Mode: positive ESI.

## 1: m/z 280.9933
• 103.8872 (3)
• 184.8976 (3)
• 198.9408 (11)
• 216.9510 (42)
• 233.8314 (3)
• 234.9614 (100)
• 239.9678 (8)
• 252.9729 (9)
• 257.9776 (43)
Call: Reads as inorganic or metal-containing ion. (p = 0.80). Observed at 18.9 min. CE 40.

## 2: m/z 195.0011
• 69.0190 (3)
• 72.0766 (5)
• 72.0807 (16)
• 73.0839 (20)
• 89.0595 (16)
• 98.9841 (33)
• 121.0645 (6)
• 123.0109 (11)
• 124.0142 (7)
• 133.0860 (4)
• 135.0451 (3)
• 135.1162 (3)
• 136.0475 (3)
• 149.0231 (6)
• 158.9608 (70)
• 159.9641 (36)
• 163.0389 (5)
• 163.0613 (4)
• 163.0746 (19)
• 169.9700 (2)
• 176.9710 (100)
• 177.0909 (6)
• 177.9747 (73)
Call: Composition CH10NO6P2+; not identified further. What was isolated is the M+1 isotope of that ion. The spectrum may be mixed. Observed at 18.9 min. CE 40.

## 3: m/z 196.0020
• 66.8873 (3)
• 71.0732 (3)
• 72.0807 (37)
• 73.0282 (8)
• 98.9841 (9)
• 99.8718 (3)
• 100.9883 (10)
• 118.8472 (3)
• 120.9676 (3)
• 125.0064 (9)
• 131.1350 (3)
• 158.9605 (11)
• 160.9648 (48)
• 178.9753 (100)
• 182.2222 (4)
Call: Reads as inorganic or metal-containing ion. (p = 0.80). Observed at 18.9 min. CE 40.

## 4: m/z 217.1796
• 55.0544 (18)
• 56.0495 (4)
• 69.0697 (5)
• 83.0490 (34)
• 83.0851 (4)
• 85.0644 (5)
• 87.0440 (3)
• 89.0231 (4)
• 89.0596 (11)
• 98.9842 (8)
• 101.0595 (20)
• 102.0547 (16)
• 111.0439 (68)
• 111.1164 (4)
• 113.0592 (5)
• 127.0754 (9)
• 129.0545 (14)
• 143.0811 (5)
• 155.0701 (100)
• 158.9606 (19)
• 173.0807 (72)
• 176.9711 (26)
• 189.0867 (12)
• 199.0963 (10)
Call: Ion C12H25O3+, likely [M+H]+ of C12H24O3; structure open. Much of the strong signal is not assigned to this ion. The spectrum may be mixed. Observed at 18.9 min. CE 40.

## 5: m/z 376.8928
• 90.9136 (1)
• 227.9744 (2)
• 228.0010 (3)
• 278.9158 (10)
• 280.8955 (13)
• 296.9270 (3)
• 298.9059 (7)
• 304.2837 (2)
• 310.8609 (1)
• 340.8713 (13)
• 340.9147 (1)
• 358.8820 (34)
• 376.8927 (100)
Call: Reads as inorganic or metal-containing ion. (p = 0.80). Observed at 18.9 min. CE 40.

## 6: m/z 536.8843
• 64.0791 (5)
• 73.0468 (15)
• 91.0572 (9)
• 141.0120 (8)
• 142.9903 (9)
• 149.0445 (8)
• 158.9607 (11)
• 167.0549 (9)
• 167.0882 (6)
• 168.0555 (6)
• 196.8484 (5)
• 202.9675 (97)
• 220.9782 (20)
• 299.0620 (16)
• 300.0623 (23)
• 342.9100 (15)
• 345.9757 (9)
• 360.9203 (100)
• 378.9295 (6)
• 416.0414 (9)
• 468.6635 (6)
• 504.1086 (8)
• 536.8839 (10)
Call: Small ions: 168.0555 C10H6N3+, 149.0445 C5H9O5+. Observed at 18.9 min. CE 40.

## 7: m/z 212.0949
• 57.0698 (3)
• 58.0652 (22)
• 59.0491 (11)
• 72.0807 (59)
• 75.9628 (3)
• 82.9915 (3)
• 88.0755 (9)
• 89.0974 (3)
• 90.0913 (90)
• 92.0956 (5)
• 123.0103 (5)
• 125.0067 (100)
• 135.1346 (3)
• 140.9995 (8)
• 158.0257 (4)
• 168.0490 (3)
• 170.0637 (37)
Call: Ion C7H18NO4S+, likely [M+H]+ of C7H17NO4S; structure open. Class: Organic sulfonic acids and derivatives. (p = 0.74). Observed at 18.9 min. CE 40.
Chance of each structure for C7H17NO4S [M+H]+: C[N+](C)(CCO)CCCS(=O)(=O)[O-], p=0.34; CCN(CCO)CCCS(=O)(=O)O (in silico), p=0.04; none of these, p=0.62
Annotated peaks: m/z 58.0652 C3H8N+ (C4H10O4S lost); m/z 59.0491 C3H7O+ (C4H11NO3S lost); m/z 72.0807 C4H10N+ (C3H8O4S lost); m/z 88.0755 C4H10NO+ (C3H8O3S lost); m/z 90.0913 C4H12NO+ (C3H6O3S lost); m/z 123.0103 C3H7O3S+ (C4H11NO lost)

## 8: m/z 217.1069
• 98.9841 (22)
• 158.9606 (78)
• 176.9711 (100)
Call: Reads as inorganic or metal-containing ion. (p = 0.80). Observed at 19.0 min. CE 40.

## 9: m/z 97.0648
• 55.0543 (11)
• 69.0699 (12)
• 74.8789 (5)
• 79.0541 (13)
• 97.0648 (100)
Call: Ion formula probably C6H9O+. (p = 0.78). Observed at 19.0 min. CE 40.
Chance of each structure for C6H8O [M+H]+: 2-cyclohexen-1-one, O=C1C=CCCC1, p=0.08; 1-(cyclobuten-1-yl)ethanone, CC(=O)C1=CCC1, p=0.08; 3-methyl-2-cyclopenten-1-one, CC1=CC(=O)CC1, p=0.06; 5-methyl-3-methylidenefuran, C=C1C=C(C)OC1, p=0.06; none of these, p=0.72
Annotated peaks: m/z 55.0543 C4H7+ (C2H2O lost); m/z 69.0699 C5H9+ (CO lost); m/z 79.0541 C6H7+ (H2O lost); m/z 97.0648 C6H9O+ (precursor)

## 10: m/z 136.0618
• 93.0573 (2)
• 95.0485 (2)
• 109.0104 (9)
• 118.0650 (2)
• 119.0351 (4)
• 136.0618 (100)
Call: Composition C5H6N5+; not identified further. The spectrum may be mixed. Observed at 19.0 min. CE 40.

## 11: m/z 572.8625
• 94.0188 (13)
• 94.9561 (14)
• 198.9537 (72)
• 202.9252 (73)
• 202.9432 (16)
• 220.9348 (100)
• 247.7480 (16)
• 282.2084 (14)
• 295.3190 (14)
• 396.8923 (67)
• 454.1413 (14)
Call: Reads as inorganic or metal-containing ion. (p = 0.80). Observed at 19.0 min. CE 40.

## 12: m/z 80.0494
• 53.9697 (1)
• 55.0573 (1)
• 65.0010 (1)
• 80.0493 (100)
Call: Ion formula probably C5H6N+. Observed at 19.0 min. CE 40.

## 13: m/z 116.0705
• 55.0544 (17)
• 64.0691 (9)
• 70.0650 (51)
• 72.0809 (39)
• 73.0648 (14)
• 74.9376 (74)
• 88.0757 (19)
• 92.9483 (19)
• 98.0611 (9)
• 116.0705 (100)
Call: Composition C5H10NO2+; not identified further. (p = 1.00). Observed at 19.0 min. CE 40.
Annotated peaks: m/z 55.0544 C4H7+ (CH3NO2 lost); m/z 70.0650 C4H8N+ (CH2O2 lost); m/z 72.0809 C4H10N+ (CO2 lost); m/z 73.0648 C4H9O+ (HNCO lost); m/z 88.0757 C4H10NO+ (CO lost); m/z 116.0705 C5H10NO2+ (precursor)

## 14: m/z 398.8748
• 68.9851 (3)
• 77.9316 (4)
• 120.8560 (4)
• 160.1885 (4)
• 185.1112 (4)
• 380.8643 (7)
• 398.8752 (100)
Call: Reads as inorganic or metal-containing ion. (p = 0.65). Observed at 19.1 min. CE 40.

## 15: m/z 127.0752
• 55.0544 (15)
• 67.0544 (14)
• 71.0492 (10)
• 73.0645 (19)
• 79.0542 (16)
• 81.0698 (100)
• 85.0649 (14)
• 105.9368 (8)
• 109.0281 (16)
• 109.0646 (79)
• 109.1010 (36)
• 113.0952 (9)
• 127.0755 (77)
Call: Ion C7H11O2+, likely [M+H]+ of C7H10O2; structure open. (p = 0.78) The spectrum may be mixed. Observed at 19.1 min. CE 40.
Annotated peaks: m/z 55.0544 C4H7+ (C3H4O2 lost); m/z 67.0544 C5H7+ (C2H4O2 lost); m/z 71.0492 C4H7O+ (C3H4O lost); m/z 73.0645 C4H9O+ (C3H2O lost); m/z 79.0542 C6H7+ (CH4O2 lost); m/z 81.0698 C6H9+ (CH2O2 lost); m/z 85.0649 C5H9O+ (C2H2O lost); m/z 109.0646 C7H9O+ (H2O lost); m/z 127.0755 C7H11O2+ (precursor)

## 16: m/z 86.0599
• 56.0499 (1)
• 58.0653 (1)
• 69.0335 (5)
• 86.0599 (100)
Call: [M+H]+ of C4H7NO; a weak lead is 2-Pyrrolidinone, OC1=NCCC1 or something close to it. (p = 0.65). Observed at 19.1 min. CE 40.
Chance of each structure: 2-Pyrrolidinone, OC1=NCCC1 as [M+H]+, p=0.33; gamma-Aminobutyric acid, NCCCC(=O)O as [M+H-H2O]+, p=0.05; none of these, p=0.62
Annotated peaks: m/z 56.0499 C3H6N+ (CH2O lost); m/z 58.0653 C3H8N+ (CO lost); m/z 69.0335 C4H5O+ (NH3 lost); m/z 86.0599 C4H8NO+ (precursor)

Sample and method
MS platform: Thermo Q Exactive HF-X Orbitrap
Study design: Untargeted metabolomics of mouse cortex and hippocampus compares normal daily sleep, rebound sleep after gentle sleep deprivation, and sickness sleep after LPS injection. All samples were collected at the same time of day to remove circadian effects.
Run details: run type: pooled QC; method: data-dependent MS/MS, positive mode; chromatography: HILIC; SeQuant ZIC- pHILIC (150 x 2.1mm,5um); material: Brain
Title: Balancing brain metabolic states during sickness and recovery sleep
